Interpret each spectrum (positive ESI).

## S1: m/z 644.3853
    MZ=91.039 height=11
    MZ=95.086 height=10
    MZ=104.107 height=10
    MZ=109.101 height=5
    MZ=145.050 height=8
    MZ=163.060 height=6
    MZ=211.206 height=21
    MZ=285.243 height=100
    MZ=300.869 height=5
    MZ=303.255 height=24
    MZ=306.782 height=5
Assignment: Best ion formula, uncertain: C29H58NO14+. Retention 570 s.
Annotated peaks: 285.243 C17H33O3+ | 211.206 C14H27O+ | 163.060 C6H11O5+ | 145.050 C6H9O4+ | 109.101 C8H13+ | 95.086 C7H11+ | 91.039 C3H7O3+

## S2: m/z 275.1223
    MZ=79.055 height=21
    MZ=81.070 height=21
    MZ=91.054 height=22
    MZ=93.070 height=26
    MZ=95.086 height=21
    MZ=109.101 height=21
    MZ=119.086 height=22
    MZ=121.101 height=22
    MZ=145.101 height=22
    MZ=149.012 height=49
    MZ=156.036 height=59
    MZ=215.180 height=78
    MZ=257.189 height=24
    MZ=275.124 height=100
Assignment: Fragments with one fitting formula: 145.101 C11H13+, 121.101 C9H13+, 119.086 C9H11+, 109.101 C8H13+, 95.086 C7H11+, 93.070 C7H9+, 91.054 C7H7+, 81.070 C6H9+, 79.055 C6H7+. Retention 581 s.

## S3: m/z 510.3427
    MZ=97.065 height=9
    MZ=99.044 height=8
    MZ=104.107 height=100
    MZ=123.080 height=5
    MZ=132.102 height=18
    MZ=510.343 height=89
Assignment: [M+H]+ of C28H47NO7; probably LDGCC 18:4, CCC=CCC=CCC=CCC=CCCCCC(=O)OCC(O)COC(OCC[N+](C)(C)C)C(=O)[O-] or a near isomer. Likely class: Fatty Acyls. Estimated probability 0.75. Retention 583 s.
Candidates for C28H47NO7 [M+H]+, with the chance of each: LDGCC 18:4, CCC=CCC=CCC=CCC=CCCCCC(=O)OCC(O)COC(OCC[N+](C)(C)C)C(=O)[O-], p=0.75 | other, p=0.25
Annotated peaks: 510.343 C28H48NO7+ (precursor) | 132.102 C6H14NO2+ | 123.080 C8H11O+ | 104.107 C5H14NO+ | 99.044 C5H7O2+ | 97.065 C6H9O+

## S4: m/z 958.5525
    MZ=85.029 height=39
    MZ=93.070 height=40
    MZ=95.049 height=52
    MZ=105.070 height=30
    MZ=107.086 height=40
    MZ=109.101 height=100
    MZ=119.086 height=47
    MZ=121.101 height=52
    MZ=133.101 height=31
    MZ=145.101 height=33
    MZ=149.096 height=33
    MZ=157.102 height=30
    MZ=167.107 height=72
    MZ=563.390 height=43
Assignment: Fragments with one fitting formula: 167.107 C10H15O2+, 149.096 C10H13O+, 145.101 C11H13+, 133.101 C10H13+, 121.101 C9H13+, 119.086 C9H11+, 109.101 C8H13+, 107.086 C8H11+, 105.070 C8H9+, 95.049 C6H7O+, 93.070 C7H9+, 85.029 C4H5O2+. Retention 585 s.

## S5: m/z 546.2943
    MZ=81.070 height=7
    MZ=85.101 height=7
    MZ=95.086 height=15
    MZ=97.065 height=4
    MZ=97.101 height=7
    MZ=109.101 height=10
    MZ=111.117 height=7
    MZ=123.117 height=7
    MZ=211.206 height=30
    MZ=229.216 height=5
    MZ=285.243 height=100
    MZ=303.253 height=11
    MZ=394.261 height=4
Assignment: A weak lead: SQMG 14:0, C23H44O11S, [M+NH4]+. Estimated probability 0.65. Retention 585 s.
Annotated peaks: 394.261 C19H40NO5S+ | 303.253 C17H35O4+ | 285.243 C17H33O3+ | 229.216 C14H29O2+ | 211.206 C14H27O+ | 123.117 C9H15+ | 111.117 C8H15+ | 109.101 C8H13+ | 97.101 C7H13+ | 97.065 C6H9O+ | 95.086 C7H11+ | 85.101 C6H13+ | 81.070 C6H9+

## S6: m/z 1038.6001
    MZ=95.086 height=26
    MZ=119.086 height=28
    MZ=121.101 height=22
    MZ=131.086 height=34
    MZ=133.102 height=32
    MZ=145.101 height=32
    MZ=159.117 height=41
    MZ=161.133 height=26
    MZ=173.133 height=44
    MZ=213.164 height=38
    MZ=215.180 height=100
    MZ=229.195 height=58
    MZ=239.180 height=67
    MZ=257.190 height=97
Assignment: A weak lead: MGMG 18:5, C27H42O9, [2M+NH4]+. This ion alone may not settle the call. Estimated probability 0.65. Retention 586 s.
Annotated peaks: 257.190 C18H25O+ | 239.180 C18H23+ | 229.195 C17H25+ | 215.180 C16H23+ | 213.164 C16H21+ | 173.133 C13H17+ | 161.133 C12H17+ | 159.117 C12H15+ | 145.101 C11H13+ | 133.102 C10H13+ | 131.086 C10H11+ | 121.101 C9H13+ | 119.086 C9H11+ | 95.086 C7H11+

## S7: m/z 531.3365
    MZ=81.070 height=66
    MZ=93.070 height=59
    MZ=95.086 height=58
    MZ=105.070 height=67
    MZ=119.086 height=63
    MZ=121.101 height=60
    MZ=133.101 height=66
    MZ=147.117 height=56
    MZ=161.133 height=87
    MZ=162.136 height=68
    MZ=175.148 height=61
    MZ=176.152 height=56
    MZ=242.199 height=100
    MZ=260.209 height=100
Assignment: Ion C27H48NO9+, likely [M+NH4]+ of C27H44O9; structure open. What was isolated is the M+1 isotope of that ion. Estimated probability 0.88. Retention 587 s.

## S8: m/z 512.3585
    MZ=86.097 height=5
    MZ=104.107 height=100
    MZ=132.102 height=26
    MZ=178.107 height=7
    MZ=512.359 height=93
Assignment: Candidate ion formulas, none certain: C28H50NO7+, score 0.85. Assuming C28H50NO7+: fragments: 178.107 C7H16NO4+, 132.102 C6H14NO2+, 104.107 C5H14NO+, 86.097 C5H12N+. Retention 590 s.

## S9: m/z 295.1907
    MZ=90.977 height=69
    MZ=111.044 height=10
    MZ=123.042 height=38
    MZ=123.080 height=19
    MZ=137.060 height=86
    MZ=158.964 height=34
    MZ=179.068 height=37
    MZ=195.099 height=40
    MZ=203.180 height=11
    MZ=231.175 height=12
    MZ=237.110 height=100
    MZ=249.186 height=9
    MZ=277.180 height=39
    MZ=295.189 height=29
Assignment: Best ion formula, uncertain: C17H27O4+. Retention 596 s.

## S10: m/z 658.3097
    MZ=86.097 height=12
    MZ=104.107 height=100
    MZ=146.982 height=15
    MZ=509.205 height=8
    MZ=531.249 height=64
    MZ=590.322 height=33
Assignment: Fragments with one fitting formula: 104.107 C5H14NO+, 86.097 C5H12N+. Candidate ion formulas, none certain: C26H55NNaO12P2+, score 0.25. Retention 601 s.

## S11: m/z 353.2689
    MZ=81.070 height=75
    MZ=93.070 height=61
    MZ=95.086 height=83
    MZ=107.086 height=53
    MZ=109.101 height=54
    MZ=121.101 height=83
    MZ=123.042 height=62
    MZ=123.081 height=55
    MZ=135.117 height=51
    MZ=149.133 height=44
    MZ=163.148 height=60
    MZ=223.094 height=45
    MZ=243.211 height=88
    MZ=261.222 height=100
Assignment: A weak lead: MG 18:3, C21H36O4, [M+H]+. Estimated probability 0.58. Retention 606 s.
Annotated peaks: 261.222 C18H29O+ loss of C3H8O3 | 243.211 C18H27+ | 163.148 C12H19+ | 149.133 C11H17+ | 135.117 C10H15+ | 123.081 C8H11O+ | 121.101 C9H13+ | 109.101 C8H13+ | 107.086 C8H11+ | 95.086 C7H11+ | 93.070 C7H9+ | 81.070 C6H9+

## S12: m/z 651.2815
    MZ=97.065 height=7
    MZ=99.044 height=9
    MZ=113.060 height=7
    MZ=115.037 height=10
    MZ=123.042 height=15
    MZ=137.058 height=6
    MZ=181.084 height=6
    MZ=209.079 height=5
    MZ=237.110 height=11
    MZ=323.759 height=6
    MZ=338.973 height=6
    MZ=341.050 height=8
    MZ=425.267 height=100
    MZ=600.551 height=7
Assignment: Fragments with one fitting formula: 113.060 C6H9O2+, 99.044 C5H7O2+, 97.065 C6H9O+. Retention 612 s.

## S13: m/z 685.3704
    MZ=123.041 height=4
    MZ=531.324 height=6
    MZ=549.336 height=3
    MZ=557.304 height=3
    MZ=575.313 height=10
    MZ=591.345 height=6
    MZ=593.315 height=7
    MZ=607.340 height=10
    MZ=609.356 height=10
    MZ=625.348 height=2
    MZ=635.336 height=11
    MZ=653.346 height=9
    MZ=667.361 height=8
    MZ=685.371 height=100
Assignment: Precursor loses CH4O to 653.346, C2H4O2 to 625.348. Retention 620 s.

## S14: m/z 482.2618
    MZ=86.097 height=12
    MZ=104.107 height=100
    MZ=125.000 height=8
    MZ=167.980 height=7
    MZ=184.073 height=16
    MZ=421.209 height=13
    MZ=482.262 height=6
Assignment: Fragments with one fitting formula: 104.107 C5H14NO+, 86.097 C5H12N+. Retention 621 s.

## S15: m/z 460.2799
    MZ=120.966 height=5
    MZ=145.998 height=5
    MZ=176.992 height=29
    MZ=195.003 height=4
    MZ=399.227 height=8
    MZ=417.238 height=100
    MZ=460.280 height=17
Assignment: A weak lead: LPE O-16:1, C21H44NO6P, [M+Na]+. Estimated probability 0.54. Retention 622 s.
Annotated peaks: 460.280 C21H44NNaO6P+ (precursor) | 417.238 C19H39NaO6P+ loss of C2H5N | 399.227 C19H37NaO5P+ loss of C2H7NO | 195.003 C3H9NaO6P+ | 176.992 C3H7NaO5P+ | 145.998 C2H6NNaO3P+

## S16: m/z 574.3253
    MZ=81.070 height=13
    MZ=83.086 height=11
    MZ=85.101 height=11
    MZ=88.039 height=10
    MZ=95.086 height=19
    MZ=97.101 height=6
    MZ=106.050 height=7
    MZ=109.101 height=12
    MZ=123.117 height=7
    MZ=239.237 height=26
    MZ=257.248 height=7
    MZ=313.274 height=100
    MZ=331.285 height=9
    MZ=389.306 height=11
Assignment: A weak lead: SQMG 16:0, C25H48O11S, [M+NH4]+. Estimated probability 0.58. Retention 630 s.
Annotated peaks: 331.285 C19H39O4+ | 313.274 C19H37O3+ | 257.248 C16H33O2+ | 239.237 C16H31O+ | 123.117 C9H15+ | 109.101 C8H13+ | 97.101 C7H13+ | 95.086 C7H11+ | 85.101 C6H13+ | 83.086 C6H11+ | 81.070 C6H9+

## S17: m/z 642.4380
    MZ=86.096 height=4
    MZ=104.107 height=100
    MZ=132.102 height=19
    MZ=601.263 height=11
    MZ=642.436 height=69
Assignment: Best ion formula, uncertain: C38H60NO7+. Estimated probability 0.70. Retention 640 s.
Candidates for C38H59NO7 [M+H]+, with the chance of each: CCC=CCC=CCC=CCC=CCC=CCC=CCC=CCC=CCCC(=O)OCC(O)COC(OCC[N+](C)(C)C)C(=O)[O-] (in silico), p=0.14 | other, p=0.86
Annotated peaks: 642.436 C38H60NO7+ (precursor) | 132.102 C6H14NO2+ | 104.107 C5H14NO+ | 86.096 C5H12N+

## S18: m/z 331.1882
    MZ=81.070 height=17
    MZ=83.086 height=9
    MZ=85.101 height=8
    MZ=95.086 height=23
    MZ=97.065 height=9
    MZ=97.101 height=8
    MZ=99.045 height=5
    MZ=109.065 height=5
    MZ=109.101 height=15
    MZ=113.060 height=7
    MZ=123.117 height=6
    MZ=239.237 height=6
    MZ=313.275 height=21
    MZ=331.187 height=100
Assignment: Ion C18H28NaO4+, likely [M+Na]+ of C18H28O4; structure open. This ion alone may not settle the call. Estimated probability 0.74. Retention 642 s.
Annotated peaks: 331.187 C18H28NaO4+ (precursor) | 123.117 C9H15+ | 113.060 C6H9O2+ | 109.101 C8H13+ | 109.065 C7H9O+ | 99.045 C5H7O2+ | 97.101 C7H13+ | 97.065 C6H9O+ | 95.086 C7H11+ | 85.101 C6H13+ | 83.086 C6H11+ | 81.070 C6H9+

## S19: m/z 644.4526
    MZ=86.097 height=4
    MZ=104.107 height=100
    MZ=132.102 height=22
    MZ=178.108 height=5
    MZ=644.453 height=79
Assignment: Candidate ion formulas, none certain: C38H62NO7+, score 0.88. Assuming C38H62NO7+: assigned ions: 178.108 C7H16NO4+, 132.102 C6H14NO2+, 104.107 C5H14NO+, 86.097 C5H12N+. Retention 650 s.

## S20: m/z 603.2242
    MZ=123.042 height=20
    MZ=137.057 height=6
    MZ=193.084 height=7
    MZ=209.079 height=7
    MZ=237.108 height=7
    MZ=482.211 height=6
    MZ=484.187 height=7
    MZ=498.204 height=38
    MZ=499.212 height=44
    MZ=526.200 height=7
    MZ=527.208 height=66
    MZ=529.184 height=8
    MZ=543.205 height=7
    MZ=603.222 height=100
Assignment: Not annotated. Retention 675 s.

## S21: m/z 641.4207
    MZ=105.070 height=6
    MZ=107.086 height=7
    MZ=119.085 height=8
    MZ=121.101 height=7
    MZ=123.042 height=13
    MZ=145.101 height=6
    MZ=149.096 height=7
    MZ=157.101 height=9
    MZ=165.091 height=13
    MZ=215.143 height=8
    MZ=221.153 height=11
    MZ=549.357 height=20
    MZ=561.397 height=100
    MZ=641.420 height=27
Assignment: Best ion formula, uncertain: C42H57O5+. This spectrum alone may not be enough to confirm it. Retention 687 s.

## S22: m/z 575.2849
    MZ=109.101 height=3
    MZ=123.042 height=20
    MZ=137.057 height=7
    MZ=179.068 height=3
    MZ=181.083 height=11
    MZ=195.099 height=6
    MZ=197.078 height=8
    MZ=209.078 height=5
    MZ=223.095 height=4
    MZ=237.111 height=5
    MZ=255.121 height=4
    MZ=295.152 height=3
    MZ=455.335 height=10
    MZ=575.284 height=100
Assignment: Fragments with one fitting formula: 109.101 C8H13+. Retention 687 s.

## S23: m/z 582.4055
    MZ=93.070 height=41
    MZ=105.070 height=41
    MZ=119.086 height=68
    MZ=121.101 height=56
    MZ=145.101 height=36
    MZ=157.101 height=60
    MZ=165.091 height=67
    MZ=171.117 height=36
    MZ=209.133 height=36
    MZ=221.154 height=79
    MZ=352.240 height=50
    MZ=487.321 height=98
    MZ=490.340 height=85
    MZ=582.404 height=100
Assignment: Fragments with one fitting formula: 171.117 C13H15+, 165.091 C10H13O2+, 157.101 C12H13+, 145.101 C11H13+, 121.101 C9H13+, 119.086 C9H11+, 105.070 C8H9+, 93.070 C7H9+. Retention 691 s.

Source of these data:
Organism listed for the study: Coral
MS platform: Q Exactive
This injection: material: whole coral
Data set: Coral Organelles
MassIVE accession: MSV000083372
